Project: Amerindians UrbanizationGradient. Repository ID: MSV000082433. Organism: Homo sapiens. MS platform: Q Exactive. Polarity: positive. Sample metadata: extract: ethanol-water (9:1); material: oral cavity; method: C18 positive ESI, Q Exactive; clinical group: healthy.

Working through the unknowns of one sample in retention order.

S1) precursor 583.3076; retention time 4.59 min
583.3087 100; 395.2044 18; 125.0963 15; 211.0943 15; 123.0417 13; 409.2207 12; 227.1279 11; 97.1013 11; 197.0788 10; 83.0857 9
Main product ions: 227.1279 C12H19O4+, 211.0943 C9H16NaO4+, 123.0417 C5H8NaO2+, 97.1013 C7H13+. Best ion formula, uncertain: C28H48NaO11+. (p = 0.57)

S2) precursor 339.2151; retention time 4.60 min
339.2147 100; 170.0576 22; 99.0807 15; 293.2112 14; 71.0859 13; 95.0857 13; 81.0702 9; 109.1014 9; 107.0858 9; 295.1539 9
Neutral losses: CH2O2 to 293.2112. Best ion formula, uncertain: C19H31O5+. This scan alone may not settle the call. (p = 0.85)

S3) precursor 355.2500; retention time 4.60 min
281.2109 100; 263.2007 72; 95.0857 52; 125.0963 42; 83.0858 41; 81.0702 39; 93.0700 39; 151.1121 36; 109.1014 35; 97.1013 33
Assigned ions: 281.2109 C17H29O3+, 263.2007 C17H27O2+, 95.0857 C7H11+, 93.0700 C7H9+, 83.0858 C6H11+, 81.0702 C6H9+. Likely formula C20H34O5 ([M+H]+, ion C20H35O5+). (p = 0.80)

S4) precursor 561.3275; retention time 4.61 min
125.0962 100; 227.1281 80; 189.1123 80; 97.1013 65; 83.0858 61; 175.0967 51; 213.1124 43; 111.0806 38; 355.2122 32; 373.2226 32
Fragment formulas: 227.1281 C12H19O4+, 189.1123 C9H17O4+, 97.1013 C7H13+, 83.0858 C6H11+. Best ion formula, uncertain: C28H49O11+.

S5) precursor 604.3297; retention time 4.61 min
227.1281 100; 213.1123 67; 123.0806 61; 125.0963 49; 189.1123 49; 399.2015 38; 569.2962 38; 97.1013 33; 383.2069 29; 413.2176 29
Neutral losses: H2O + NH3 to 569.2962. Low-mass fragments fit 97.1013 C7H13+. Formula candidates: C29H50NO12+ 0.10.

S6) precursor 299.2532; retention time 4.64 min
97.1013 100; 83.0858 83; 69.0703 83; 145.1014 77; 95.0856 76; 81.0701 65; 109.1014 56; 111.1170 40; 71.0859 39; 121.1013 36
Low-mass fragments fit 97.1013 C7H13+, 83.0858 C6H11+, 69.0703 C5H9+.

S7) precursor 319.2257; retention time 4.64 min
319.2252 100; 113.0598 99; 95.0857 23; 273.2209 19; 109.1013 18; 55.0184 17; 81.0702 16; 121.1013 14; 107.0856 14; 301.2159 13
Neutral losses: H2O to 301.2159, CH2O2 to 273.2209. Composition C20H31O3+; not identified further. This scan alone may not settle the call. (p = 0.96)

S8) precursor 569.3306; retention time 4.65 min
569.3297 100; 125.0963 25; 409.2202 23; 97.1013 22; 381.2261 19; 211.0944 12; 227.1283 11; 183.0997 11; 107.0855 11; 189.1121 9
Assigned ions: 409.2202 C20H34NaO7+, 227.1283 C12H19O4+, 211.0944 C9H16NaO4+, 97.1013 C7H13+. Best ion formula, uncertain: C28H50NaO10+.
